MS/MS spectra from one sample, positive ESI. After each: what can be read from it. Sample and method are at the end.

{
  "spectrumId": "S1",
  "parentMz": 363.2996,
  "peaks": [[72.0813, 20, "C4H10N+"], [91.0538, 10, "C7H7+"], [93.0700, 13, "C7H9+"], [105.0692, 17, "C8H9+"], [107.0845, 13], [117.0693, 18, "C9H9+"], [119.0849, 18, "C9H11+"], [121.1000, 9], [131.0862, 24, "C10H11+"], [133.1017, 15, "C10H13+"], [145.1006, 16, "C11H13+"], [147.1157, 10], [149.0961, 9, "C10H13O+"], [157.1000, 11], [159.1160, 16, "C12H15+"], [173.1332, 23, "C13H17+"], [220.1689, 8, "C14H22NO+"], [239.1783, 11], [257.1909, 10], [328.2630, 100, "C22H34NO+ (loss of H2O + NH3)"], [329.2681, 23], [345.2903, 26, "C22H37N2O+ (loss of H2O)"]]
}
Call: Tentatively the lipid FA 18:4;O amide of putrescine (C22H38N2O2, [M+H]+). Estimated probability 0.76. RT = 326 s

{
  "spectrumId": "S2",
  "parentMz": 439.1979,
  "peaks": [[98.0607, 15, "C5H8NO+"], [115.0855, 13], [140.0858, 5], [157.1083, 43, "C6H13N4O+"], [171.0461, 7], [176.1071, 4, "C11H14NO+"], [219.0809, 5, "C16H11O+"], [237.0909, 17, "C16H13O2+"], [239.1049, 12, "C14H13N3O+•"], [247.0768, 14, "C17H11O2+"], [263.0714, 7, "C17H11O3+"], [265.0868, 100, "C17H13O3+"], [266.0903, 25], [281.0834, 6], [283.0976, 29, "C17H15O4+"], [284.1015, 6], [291.0664, 36, "C18H11O4+"], [395.2094, 4, "C22H27N4O3+ (loss of CO2)"], [404.1657, 7], [421.1891, 15, "C23H25N4O4+ (loss of H2O)"], [422.1901, 5], [439.1985, 89, "C23H27N4O5+ (precursor)"]]
}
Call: [M+H]+ of C23H26N4O5; a weak lead is NC(N)=NCCCCNC(=O)C1c2cc(C=CC(=O)O)ccc2OC1c1ccc(O)cc1 or something close to it. Estimated probability 0.51. RT = 240 s.
Ranked candidates for C23H26N4O5 [M+H]+: 0.38 NC(N)=NCCCCNC(=O)C1c2cc(C=CC(=O)O)ccc2OC1c1ccc(O)cc1; 0.07 NC(N)=NCCCCNC(=O)C=Cc1ccc2c(c1)C(C(=O)O)C(c1ccc(O)cc1)O2; 0.03 N=C(N)NCCCCNC(=O)C1C(=Cc2ccc(O)cc2)C(=O)OC1c1ccc(O)cc1 (in silico); 0.52 something else

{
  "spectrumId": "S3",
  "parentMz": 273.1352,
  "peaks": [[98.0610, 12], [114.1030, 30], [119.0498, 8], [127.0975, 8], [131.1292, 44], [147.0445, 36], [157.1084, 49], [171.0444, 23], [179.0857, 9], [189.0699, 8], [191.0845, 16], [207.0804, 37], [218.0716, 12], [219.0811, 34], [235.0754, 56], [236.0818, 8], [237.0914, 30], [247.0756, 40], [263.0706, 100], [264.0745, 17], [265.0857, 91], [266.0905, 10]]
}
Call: Likely metal adduct ion. Estimated probability 0.51. RT = 201 s

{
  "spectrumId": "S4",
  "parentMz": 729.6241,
  "peaks": [[175.1479, 1], [217.1945, 1], [231.2155, 1], [259.2029, 2], [330.2787, 19, "C22H36NO+"], [331.2816, 5], [332.2875, 1], [347.3059, 100, "C22H39N2O+"], [348.3083, 24], [349.3183, 7, "C17H41N4O3+"], [350.3218, 1], [365.3149, 4, "C22H41N2O2+"], [366.3187, 2], [387.2985, 1]]
}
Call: Ion formula probably C44H81N4O4+. This ion alone may not settle the call. Estimated probability 0.71. RT = 344 s

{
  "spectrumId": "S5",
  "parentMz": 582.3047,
  "peaks": [[114.1031, 4, "C5H12N3+"], [115.0882, 5], [131.1299, 4, "C5H15N4+"], [157.1077, 10, "C6H13N4O+"], [158.0915, 5], [181.0977, 4], [226.1185, 9, "C10H16N3O3+"], [277.0870, 5, "C18H13O3+"], [293.0825, 6], [295.0971, 91], [296.1004, 16], [297.1064, 3], [321.0764, 39, "C19H13O5+"], [322.0829, 8, "C17H12N3O4+"], [409.1739, 4], [434.1738, 3], [435.1567, 4, "C24H23N2O6+"], [522.2672, 3], [539.2971, 42, "C28H39N6O5+ (loss of HNCO)"], [540.2972, 13], [565.2798, 3], [582.3047, 100, "C29H40N7O6+ (precursor)"]]
}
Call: Ion C29H40N7O6+, likely [M+H]+ of C29H39N7O6; structure open. Class: 2-arylbenzofuran flavonoids. Estimated probability 0.79. RT = 229 s.
Ranked candidates for C29H39N7O6 [M+H]+: 0.17 COc1cc(C2Oc3ccc(C=CC(=O)NCCCCNC(N)=O)cc3C2C(=O)NCCCCNC(=N)N)ccc1O (in silico); 0.83 something else

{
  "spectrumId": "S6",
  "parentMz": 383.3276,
  "peaks": [[72.0820, 27], [91.0564, 9], [105.0715, 17], [119.0862, 25, "C9H11+"], [131.0847, 14, "C10H11+"], [133.1014, 14, "C10H13+"], [139.1132, 17], [147.1177, 12, "C11H15+"], [149.0971, 10, "C10H13O+"], [157.1012, 10, "C12H13+"], [161.1351, 10], [171.1173, 9, "C13H15+"], [175.1487, 22, "C13H19+"], [217.1958, 15], [259.2050, 14], [330.2780, 99, "C22H36NO+ (loss of 2 H2O + NH3)"], [331.2857, 25, "C22H37NO+•"], [347.3069, 40, "C22H39N2O+ (loss of 2 H2O)"], [348.2925, 100], [349.2924, 24], [365.3163, 64, "C22H41N2O2+ (loss of H2O)"], [366.3200, 21]]
}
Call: Ion C22H43N2O3+, likely [M+H]+ of C22H42N2O3; structure open. Estimated probability 0.96. RT = 296 s

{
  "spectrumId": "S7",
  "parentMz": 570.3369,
  "peaks": [[104.1070, 30, "C5H14NO+"], [184.0737, 100, "C5H15NO4P+"], [185.0774, 8], [412.2157, 9], [452.2443, 8], [453.2542, 4], [516.3126, 4], [534.3182, 23, "C26H49NO8P+ (loss of 2 H2O)"], [535.3159, 5], [552.3262, 15], [553.3352, 5], [570.3386, 20, "C26H53NO10P+ (precursor)"]]
}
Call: Tentatively the lipid LPC 18:1;O3 (C26H52NO10P, [M+H]+). Estimated probability 0.91. RT = 273 s

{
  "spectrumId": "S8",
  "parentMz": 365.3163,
  "peaks": [[72.0814, 17, "C4H10N+"], [91.0543, 10, "C7H7+"], [93.0699, 8, "C7H9+"], [105.0696, 18, "C8H9+"], [119.0855, 18, "C9H11+"], [121.1006, 7, "C9H13+"], [129.0697, 6, "C10H9+"], [131.0853, 7, "C10H11+"], [133.1013, 16, "C10H13+"], [138.1280, 9, "C9H16N+"], [147.1166, 11, "C11H15+"], [157.1015, 10, "C12H13+"], [161.1318, 9, "C12H17+"], [171.1170, 8, "C13H15+"], [175.1480, 23, "C13H19+"], [217.1950, 14, "C16H25+"], [241.1943, 7], [246.2218, 7, "C17H28N+"], [259.2057, 9], [330.2789, 100, "C22H36NO+ (loss of H2O + NH3)"], [331.2822, 20], [347.3058, 27, "C22H39N2O+ (loss of H2O)"]]
}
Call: Tentatively the lipid FA 18:3;O amide of putrescine (C22H40N2O2, [M+H]+). Estimated probability 0.87. RT = 343 s

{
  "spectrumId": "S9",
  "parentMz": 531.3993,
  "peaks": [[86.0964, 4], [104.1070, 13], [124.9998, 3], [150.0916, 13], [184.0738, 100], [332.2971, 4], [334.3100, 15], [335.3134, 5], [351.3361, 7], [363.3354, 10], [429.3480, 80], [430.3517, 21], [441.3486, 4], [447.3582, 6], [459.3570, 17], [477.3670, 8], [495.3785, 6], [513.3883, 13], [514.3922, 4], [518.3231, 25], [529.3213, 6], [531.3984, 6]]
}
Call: Tentative formulas, best first: C28H55N2O7+ 0.57. Top candidate: [M+H]+ of C28H54N2O7. Under C28H55N2O7+: peaks explained: 513.3883 C28H53N2O6+, 495.3785 C28H51N2O5+, 477.3670 C28H49N2O4+, 459.3570 C28H47N2O3+, 447.3582 C27H47N2O3+, 441.3486 C28H45N2O2+, 429.3480 C27H45N2O2+, 363.3354 C23H43N2O+, 351.3361 C22H43N2O+, 334.3100 C22H40NO+, 150.0916 C9H12NO+, 104.1070 C5H14NO+, 86.0964 C5H12N+. Neutral losses: H2O to 513.3883. RT = 347 s

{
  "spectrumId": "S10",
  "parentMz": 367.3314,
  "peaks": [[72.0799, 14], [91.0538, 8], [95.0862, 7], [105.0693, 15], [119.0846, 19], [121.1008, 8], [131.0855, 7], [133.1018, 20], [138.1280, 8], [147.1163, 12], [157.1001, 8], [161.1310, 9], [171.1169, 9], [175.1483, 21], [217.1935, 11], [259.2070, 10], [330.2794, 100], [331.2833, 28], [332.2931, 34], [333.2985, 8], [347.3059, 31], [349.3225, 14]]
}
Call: Ion formula probably C22H43N2O2+. This scan alone may not settle the call. RT = 342 s

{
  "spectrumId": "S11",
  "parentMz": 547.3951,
  "peaks": [[150.0939, 10], [167.1186, 7, "C9H15N2O+"], [179.1163, 5], [180.1015, 5, "C10H14NO2+"], [216.1254, 5], [348.2899, 6], [350.3083, 8], [368.3200, 9], [385.3382, 12], [445.3421, 13, "C27H45N2O3+"], [446.3514, 5], [461.3401, 5, "C27H45N2O4+ (loss of CH10O4)"], [463.3535, 100, "C27H47N2O4+ (loss of CH8O4)"], [464.3566, 23], [465.3581, 6], [475.3542, 7, "C28H47N2O4+ (loss of H8O4)"], [493.3650, 26, "C28H49N2O5+ (loss of 3 H2O)"], [494.3687, 7], [511.3772, 10, "C28H51N2O6+ (loss of 2 H2O)"], [529.3844, 20, "C28H53N2O7+ (loss of H2O)"], [530.3868, 5], [547.3964, 26, "C28H55N2O8+ (precursor)"]]
}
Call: Ion C28H55N2O8+, likely [M+H]+ of C28H54N2O8; structure open. Estimated probability 0.90. RT = 308 s

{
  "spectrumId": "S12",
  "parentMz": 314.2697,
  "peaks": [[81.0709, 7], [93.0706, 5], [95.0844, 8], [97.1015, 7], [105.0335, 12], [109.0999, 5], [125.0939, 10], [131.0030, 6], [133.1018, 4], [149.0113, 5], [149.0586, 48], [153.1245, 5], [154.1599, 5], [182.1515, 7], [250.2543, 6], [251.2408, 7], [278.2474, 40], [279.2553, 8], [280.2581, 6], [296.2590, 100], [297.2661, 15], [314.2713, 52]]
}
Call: Neutral losses: H2O to 296.2590. By mass alone: 97.1015 C7H13+, 93.0706 C7H9+. RT = 323 s

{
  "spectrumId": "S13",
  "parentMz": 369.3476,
  "peaks": [[72.0811, 8, "C4H10N+"], [81.0707, 3], [91.0565, 2], [95.0858, 4], [109.1009, 2], [121.1027, 2], [123.1165, 2], [133.1019, 4, "C10H13+"], [147.1181, 6], [149.1308, 2], [182.0969, 2], [196.1696, 2], [210.0899, 6], [279.2297, 2], [292.2656, 2], [334.3103, 100, "C22H40NO+ (loss of H2O + NH3)"], [335.3143, 20], [336.3138, 3], [350.3055, 4], [351.3376, 41, "C22H43N2O+ (loss of H2O)"], [352.3400, 9], [367.3320, 5]]
}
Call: Tentatively the lipid FA 18:1;O amide of putrescine (C22H44N2O2, [M+H]+). Estimated probability 0.80. RT = 354 s

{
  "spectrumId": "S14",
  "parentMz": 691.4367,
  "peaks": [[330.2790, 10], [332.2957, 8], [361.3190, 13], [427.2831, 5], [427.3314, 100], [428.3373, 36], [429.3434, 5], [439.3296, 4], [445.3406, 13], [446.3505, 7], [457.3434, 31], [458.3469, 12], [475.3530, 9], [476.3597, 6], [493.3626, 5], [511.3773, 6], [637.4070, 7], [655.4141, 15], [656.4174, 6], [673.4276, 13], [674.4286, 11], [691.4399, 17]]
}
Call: Neutral losses: H2O to 673.4276, 2 H2O to 655.4141. RT = 324 s

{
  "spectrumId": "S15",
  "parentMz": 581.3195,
  "peaks": [[114.1017, 6, "C5H12N3+"], [131.1297, 6, "C5H15N4+"], [157.1076, 4, "C6H13N4O+"], [182.1048, 3], [276.1556, 4], [288.0567, 3], [291.1585, 3, "C17H23O4+"], [295.0955, 38], [296.1008, 9], [321.0771, 17, "C19H13O5+"], [322.0772, 9, "C10H10N8O5+•"], [409.1723, 5, "C19H21N8O3+"], [425.2140, 3], [434.1708, 3, "C24H24N3O5+"], [451.1965, 11, "C24H27N4O5+"], [452.2045, 4, "C22H26N7O4+"], [539.2961, 32, "C28H39N6O5+ (loss of CH2N2)"], [540.2913, 11, "C27H38N7O5+ (loss of C2H3N)"], [564.2891, 32], [565.3008, 7, "C29H39N7O5+•"], [581.3186, 100, "C29H41N8O5+ (precursor)"]]
}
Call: [M+H]+ of C29H40N8O5; a weak lead is Hordatine B, COc1cc(C=CC(=O)NCCCCNC(=N)N)cc2c1OC(c1ccc(O)cc1)C2C(=O)NCCCCNC(=N)N or something close to it. Class: 2-arylbenzofuran flavonoids. Estimated probability 0.51. RT = 211 s.
Ranked candidates for C29H40N8O5 [M+H]+: 0.40 Hordatine B, COc1cc(C=CC(=O)NCCCCNC(=N)N)cc2c1OC(c1ccc(O)cc1)C2C(=O)NCCCCNC(=N)N; 0.08 COc1cc(C2Oc3ccc(C=CC(=O)NCCCCNC(=N)N)cc3C2C(=O)NCCCCNC(=N)N)ccc1O (in silico); 0.52 something else

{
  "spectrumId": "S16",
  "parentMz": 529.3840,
  "peaks": [[70.0669, 4], [89.0612, 3], [133.0851, 3], [150.0903, 15], [180.1026, 6, "C10H14NO2+"], [330.2793, 5], [332.2943, 21, "C22H38NO+"], [333.2998, 4], [349.3212, 5, "C22H41N2O+"], [361.3201, 6, "C23H41N2O+"], [425.3158, 9, "C27H41N2O2+"], [427.3326, 100, "C27H43N2O2+"], [428.3346, 31], [429.3374, 4], [439.3339, 8, "C28H43N2O2+ (loss of H10O5)"], [445.3429, 5, "C27H45N2O3+ (loss of CH8O4)"], [457.3416, 15, "C28H45N2O3+ (loss of H8O4)"], [458.3456, 6], [475.3527, 9, "C28H47N2O4+ (loss of 3 H2O)"], [493.3654, 9, "C28H49N2O5+ (loss of 2 H2O)"], [511.3735, 10, "C28H51N2O6+ (loss of H2O)"], [529.3820, 5, "C28H53N2O7+ (precursor)"]]
}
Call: Ion formula probably C28H53N2O7+. Estimated probability 0.69. RT = 330 s

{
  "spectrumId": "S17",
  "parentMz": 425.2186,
  "peaks": [[131.0000, 4], [131.1292, 7, "C5H15N4+"], [157.1089, 4, "C6H13N4O+"], [173.0612, 4], [175.0374, 5], [201.0562, 5], [207.0824, 8], [235.0766, 17, "C16H11O2+"], [236.0814, 6], [249.0935, 6], [252.0777, 5, "C14H10N3O2+"], [253.0875, 7], [262.0652, 4], [263.0708, 19, "C17H11O3+"], [267.1019, 26, "C17H15O3+"], [277.0858, 17, "C18H13O3+"], [278.0886, 7], [280.0710, 5, "C15H10N3O3+"], [295.0962, 100, "C18H15O4+"], [296.1006, 20], [408.1828, 4], [425.2180, 21, "C23H29N4O4+ (precursor)"]]
}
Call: Ion C23H29N4O4+, likely [M+H]+ of C23H28N4O4; structure open. Estimated probability 0.86. RT = 264 s

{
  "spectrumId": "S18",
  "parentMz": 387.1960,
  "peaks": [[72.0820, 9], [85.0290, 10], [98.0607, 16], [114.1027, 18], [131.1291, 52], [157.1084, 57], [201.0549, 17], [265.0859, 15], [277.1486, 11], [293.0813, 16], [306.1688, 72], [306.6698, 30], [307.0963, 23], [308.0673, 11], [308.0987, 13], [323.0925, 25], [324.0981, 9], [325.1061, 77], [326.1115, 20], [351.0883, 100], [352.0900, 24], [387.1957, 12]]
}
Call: By mass alone: 131.1291 C5H15N4+, 98.0607 C5H8NO+, 85.0290 C4H5O2+. RT = 196 s

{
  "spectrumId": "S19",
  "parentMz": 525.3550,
  "peaks": [[131.0855, 3], [148.0048, 7], [150.0924, 17], [169.1023, 4], [173.1330, 12, "C13H17+"], [180.1017, 4, "C10H14NO2+"], [239.1826, 3], [328.2630, 11, "C22H34NO+"], [329.2781, 4, "C18H37N2O3+"], [331.0852, 5], [345.2892, 6, "C22H37N2O+"], [423.3014, 100, "C27H39N2O2+"], [424.3048, 29], [425.3123, 12, "C24H43NO5+•"], [435.3034, 7], [453.3113, 18, "C28H41N2O3+ (loss of H8O4)"], [454.3202, 7], [471.3199, 8, "C28H43N2O4+ (loss of 3 H2O)"], [486.2599, 6], [489.3314, 9, "C28H45N2O5+ (loss of 2 H2O)"], [507.3417, 11, "C28H47N2O6+ (loss of H2O)"], [508.3486, 5]]
}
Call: Ion C28H49N2O7+, likely [M+H]+ of C28H48N2O7; structure open. Estimated probability 0.77. RT = 319 s

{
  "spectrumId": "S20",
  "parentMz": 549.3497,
  "peaks": [[143.0321, 1], [184.0736, 5, "C10H11NNaO+"], [387.2025, 2], [387.2977, 18, "C22H40N2NaO2+"], [388.3020, 6], [389.3113, 1], [399.2939, 2], [400.3020, 1], [429.3084, 100, "C24H42N2NaO3+"], [430.3114, 28], [431.3189, 6], [513.3282, 5], [514.3336, 2], [549.3510, 53, "C28H50N2NaO7+ (precursor)"]]
}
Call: Ion C28H50N2NaO7+, likely [M+Na]+ of C28H50N2O7; structure open. This ion alone may not settle the call. Estimated probability 0.80. RT = 333 s

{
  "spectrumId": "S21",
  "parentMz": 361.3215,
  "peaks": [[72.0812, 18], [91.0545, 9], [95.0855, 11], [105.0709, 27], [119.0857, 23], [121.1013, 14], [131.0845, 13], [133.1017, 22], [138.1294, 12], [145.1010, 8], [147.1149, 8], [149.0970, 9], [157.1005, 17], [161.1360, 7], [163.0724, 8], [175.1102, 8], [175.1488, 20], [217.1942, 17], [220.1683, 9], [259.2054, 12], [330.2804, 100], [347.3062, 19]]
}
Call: Tentative formulas, best first: C23H41N2O+ 0.54. Top candidate: [M+H]+ of C23H40N2O. Under C23H41N2O+: assigned ions: 347.3062 C22H39N2O+, 330.2804 C22H36NO+, 259.2054 C18H27O+, 217.1942 C16H25+, 175.1488 C13H19+, 157.1005 C12H13+, 149.0970 C10H13O+, 145.1010 C11H13+, 133.1017 C10H13+, 121.1013 C9H13+, 119.0857 C9H11+, 105.0709 C8H9+, 95.0855 C7H11+, 91.0545 C7H7+, 72.0812 C4H10N+. Neutral losses: CH5N to 330.2804. RT = 349 s

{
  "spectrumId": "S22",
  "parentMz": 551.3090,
  "peaks": [[114.1029, 8, "C5H12N3+"], [157.1093, 5], [237.0879, 2], [247.0783, 3], [263.0752, 2], [265.0855, 52, "C17H13O3+"], [266.0895, 11], [276.1619, 3], [291.0647, 20, "C18H11O4+"], [292.0690, 5], [379.1593, 3], [395.2077, 2, "C22H27N4O3+"], [404.1562, 4], [421.1900, 10, "C26H23N5O+•"], [492.2773, 2], [509.2884, 30, "C27H37N6O4+ (loss of CH2N2)"], [510.2904, 10], [517.2536, 3], [534.2846, 34, "C28H36N7O4+ (loss of NH3)"], [535.2889, 10], [536.2939, 2], [551.3086, 100, "C28H39N8O4+ (precursor)"]]
}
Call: [M+H]+ of C28H38N8O4; best candidate, uncertain: Hordatine A, NC(N)=NCCCCNC(=O)C=Cc1ccc2c(c1)C(C(=O)NCCCCN=C(N)N)C(c1ccc(O)cc1)O2. Estimated probability 0.66. RT = 211 s.
Ranked candidates for C28H38N8O4 [M+H]+: 0.66 Hordatine A, NC(N)=NCCCCNC(=O)C=Cc1ccc2c(c1)C(C(=O)NCCCCN=C(N)N)C(c1ccc(O)cc1)O2; 0.04 NNC=NCCCCNC(=O)C=Cc1ccc2c(c1)C(C(=O)NCCCCN=CNN)C(c1ccc(O)cc1)O2; 0.30 something else

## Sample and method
Source given for the study: food metagenome
Mass spectrometer: maXis
Extract: ethanol-water
Method: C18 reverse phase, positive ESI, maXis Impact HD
Material: food
Data set: GFOP - Food - Plate1-26;28
Accession: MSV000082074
